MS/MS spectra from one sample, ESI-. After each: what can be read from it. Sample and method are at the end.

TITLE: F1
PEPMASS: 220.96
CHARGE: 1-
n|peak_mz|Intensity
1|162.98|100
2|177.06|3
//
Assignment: Ion formula C8H5Cl2O3-; adduct and structure open. The selected precursor is its M+2 isotope peak. Retention 2854 s. Energy setting: 35.

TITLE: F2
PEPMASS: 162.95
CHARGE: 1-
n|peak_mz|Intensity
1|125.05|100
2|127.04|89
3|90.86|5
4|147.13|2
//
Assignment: Reads as inorganic or metal-containing ion. This scan alone may not settle the call. Confidence 0.78. Retention 2854 s. Energy setting: 35.

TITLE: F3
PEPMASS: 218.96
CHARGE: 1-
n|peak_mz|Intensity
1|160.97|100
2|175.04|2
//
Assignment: Ion formula probably C8H5Cl2O3-. Retention 2855 s. Energy setting: 35.

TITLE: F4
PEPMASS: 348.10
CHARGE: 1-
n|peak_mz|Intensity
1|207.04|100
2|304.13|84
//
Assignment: Tentatively Ampicillin, CC1(C)SC2C(NC(=O)C(N)c3ccccc3)C(=O)N2C1C(=O)O or a related isomer (C16H19N3O4S, [M-H]-). This scan alone may not settle the call. Confidence 0.54. Retention 2855 s. Energy setting: 35.
Chance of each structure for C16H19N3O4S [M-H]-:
- Ampicillin, CC1(C)SC2C(NC(=O)C(N)c3ccccc3)C(=O)N2C1C(=O)O 0.54
- Penicillin T, CC1(C)SC2C(NC(=O)Cc3ccc(N)cc3)C(=O)N2C1C(=O)O 0.04
- none of these 0.42

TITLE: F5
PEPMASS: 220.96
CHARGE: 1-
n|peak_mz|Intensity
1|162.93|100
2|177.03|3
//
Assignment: Ion formula C8H5Cl2O3-; adduct and structure open. The selected precursor is its M+2 isotope peak. Retention 2856 s. Energy setting: 35.

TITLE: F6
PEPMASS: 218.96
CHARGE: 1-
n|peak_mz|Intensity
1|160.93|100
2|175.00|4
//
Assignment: Ion formula C8H5Cl2O3-; adduct and structure open. This scan alone may not settle the call. Retention 2857 s. Energy setting: 35.

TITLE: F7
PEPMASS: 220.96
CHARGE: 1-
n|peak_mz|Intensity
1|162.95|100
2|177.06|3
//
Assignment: Ion formula C8H5Cl2O3-; adduct and structure open. The selected precursor is its M+2 isotope peak. Retention 2858 s. Energy setting: 35.

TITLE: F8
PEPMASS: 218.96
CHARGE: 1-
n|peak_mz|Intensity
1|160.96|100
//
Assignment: Ion formula probably C8H5Cl2O3-. Retention 2859 s. Energy setting: 35.

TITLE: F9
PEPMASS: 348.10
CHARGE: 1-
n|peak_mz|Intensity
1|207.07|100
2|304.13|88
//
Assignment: Ion formula probably C16H18N3O4S-. This scan alone may not settle the call. Retention 2859 s. Energy setting: 35.

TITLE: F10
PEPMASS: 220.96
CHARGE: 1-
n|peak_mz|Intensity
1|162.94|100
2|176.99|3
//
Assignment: [M-H]- of C8H6Cl2O3; best candidate, uncertain: 2,4-Dichlorophenoxyacetic acid, O=C(O)COc1ccc(Cl)cc1Cl. Class: Benzene and substituted derivatives. The selected precursor is its M+2 isotope peak. Confidence 0.67. Retention 2859 s. Energy setting: 35.

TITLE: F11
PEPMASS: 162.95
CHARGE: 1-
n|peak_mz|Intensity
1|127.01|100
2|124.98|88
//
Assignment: Reads as inorganic or metal-containing ion. This scan alone may not settle the call. Confidence 0.78. Retention 2860 s. Energy setting: 35.

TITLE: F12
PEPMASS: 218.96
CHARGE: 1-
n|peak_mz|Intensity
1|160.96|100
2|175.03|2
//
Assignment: Tentatively 2,4-Dichlorophenoxyacetic acid, O=C(O)COc1ccc(Cl)cc1Cl or a related isomer (C8H6Cl2O3, [M-H]-). Confidence 0.66. Retention 2860 s. Energy setting: 35.
Chance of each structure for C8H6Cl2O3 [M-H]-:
- 2,4-Dichlorophenoxyacetic acid, O=C(O)COc1ccc(Cl)cc1Cl 0.28
- none of these 0.72

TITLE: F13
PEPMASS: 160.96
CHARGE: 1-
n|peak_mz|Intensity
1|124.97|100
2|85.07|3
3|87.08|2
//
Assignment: Ion formula probably C6H3Cl2O-. Possibly formed in the source. Retention 2861 s. Energy setting: 35.

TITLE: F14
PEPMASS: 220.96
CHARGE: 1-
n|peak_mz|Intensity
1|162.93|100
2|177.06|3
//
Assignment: Ion formula C8H5Cl2O3-; adduct and structure open. The selected precursor is its M+2 isotope peak. Retention 2861 s. Energy setting: 35.

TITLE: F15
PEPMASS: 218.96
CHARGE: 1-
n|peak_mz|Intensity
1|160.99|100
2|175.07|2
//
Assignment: Ion formula probably C8H5Cl2O3-. This scan alone may not settle the call. Retention 2862 s. Energy setting: 35.

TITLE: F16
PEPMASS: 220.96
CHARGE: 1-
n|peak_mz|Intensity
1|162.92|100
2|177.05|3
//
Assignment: Ion formula C8H5Cl2O3-; adduct and structure open. The selected precursor is its M+2 isotope peak. Retention 2863 s. Energy setting: 35.

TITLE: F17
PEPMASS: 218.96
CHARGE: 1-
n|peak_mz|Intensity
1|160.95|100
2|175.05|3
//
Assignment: Ion formula C8H5Cl2O3-; adduct and structure open. This scan alone may not settle the call. Retention 2864 s. Energy setting: 35.

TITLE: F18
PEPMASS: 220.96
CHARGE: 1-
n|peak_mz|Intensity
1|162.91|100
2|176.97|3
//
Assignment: Ion formula probably C8H5Cl2O3-. The selected precursor is its M+2 isotope peak. Retention 2865 s. Energy setting: 35.

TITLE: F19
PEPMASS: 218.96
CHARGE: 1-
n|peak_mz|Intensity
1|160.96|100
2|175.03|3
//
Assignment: Ion formula probably C8H5Cl2O3-. Retention 2866 s. Energy setting: 35.

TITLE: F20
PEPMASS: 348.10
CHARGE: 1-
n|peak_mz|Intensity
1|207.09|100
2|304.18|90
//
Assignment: Tentatively Ampicillin, CC1(C)SC2C(NC(=O)C(N)c3ccccc3)C(=O)N2C1C(=O)O or a related isomer (C16H19N3O4S, [M-H]-). This scan alone may not settle the call. Confidence 0.56. Retention 2866 s. Energy setting: 35.
Chance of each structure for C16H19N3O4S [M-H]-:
- Ampicillin, CC1(C)SC2C(NC(=O)C(N)c3ccccc3)C(=O)N2C1C(=O)O 0.56
- CC1(C)SC2CN(NC(=O)Cc3ccccc3)C(=O)N2C1C(=O)O 0.03
- CC1(C(=O)O)CSC2C(NC(=O)C(N)c3ccccc3)C(=O)N2C1 0.03
- none of these 0.38

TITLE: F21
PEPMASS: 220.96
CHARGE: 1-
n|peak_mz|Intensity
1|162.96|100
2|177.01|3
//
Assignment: Ion formula C8H5Cl2O3-; adduct and structure open. The selected precursor is its M+2 isotope peak. Retention 2866 s. Energy setting: 35.

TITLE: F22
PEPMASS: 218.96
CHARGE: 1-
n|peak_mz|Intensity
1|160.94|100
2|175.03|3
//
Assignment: Ion formula C8H5Cl2O3-; adduct and structure open. This scan alone may not settle the call. Retention 2867 s. Energy setting: 35.

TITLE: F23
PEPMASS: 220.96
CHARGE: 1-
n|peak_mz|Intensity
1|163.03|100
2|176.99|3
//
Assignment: Ion formula probably C8H5Cl2O3-. The selected precursor is its M+2 isotope peak. Retention 2868 s. Energy setting: 35.

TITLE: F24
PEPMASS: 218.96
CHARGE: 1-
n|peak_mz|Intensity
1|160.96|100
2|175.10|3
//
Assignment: Ion formula C8H5Cl2O3-; adduct and structure open. Retention 2869 s. Energy setting: 35.

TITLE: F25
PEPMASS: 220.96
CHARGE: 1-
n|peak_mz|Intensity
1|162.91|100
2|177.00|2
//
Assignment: Ion formula C8H5Cl2O3-; adduct and structure open. The selected precursor is its M+2 isotope peak. Retention 2870 s. Energy setting: 35.

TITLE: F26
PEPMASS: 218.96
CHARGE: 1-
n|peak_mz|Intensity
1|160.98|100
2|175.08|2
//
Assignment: Ion formula probably C8H5Cl2O3-. This scan alone may not settle the call. Retention 2871 s. Energy setting: 35.

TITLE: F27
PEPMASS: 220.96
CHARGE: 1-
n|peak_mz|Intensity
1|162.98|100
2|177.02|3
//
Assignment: Ion formula probably C8H5Cl2O3-. The selected precursor is its M+2 isotope peak. Retention 2872 s. Energy setting: 35.

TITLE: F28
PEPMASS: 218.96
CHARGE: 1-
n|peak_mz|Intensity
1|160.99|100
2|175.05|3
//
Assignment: Ion formula C8H5Cl2O3-; adduct and structure open. This scan alone may not settle the call. Retention 2873 s. Energy setting: 35.

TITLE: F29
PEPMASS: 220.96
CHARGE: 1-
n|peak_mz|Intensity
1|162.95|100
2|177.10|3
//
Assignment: Ion formula C8H5Cl2O3-; adduct and structure open. The selected precursor is its M+2 isotope peak. Retention 2874 s. Energy setting: 35.

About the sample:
Listed for the study as a whole: Jatropha curcas, blank sample
Mass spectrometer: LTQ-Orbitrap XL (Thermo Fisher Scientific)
Sample: tissue: fruit; isolate: KDRI2022_SE15_JC0004; organism: Jatropha curcas; dev stage: stage 4
Study: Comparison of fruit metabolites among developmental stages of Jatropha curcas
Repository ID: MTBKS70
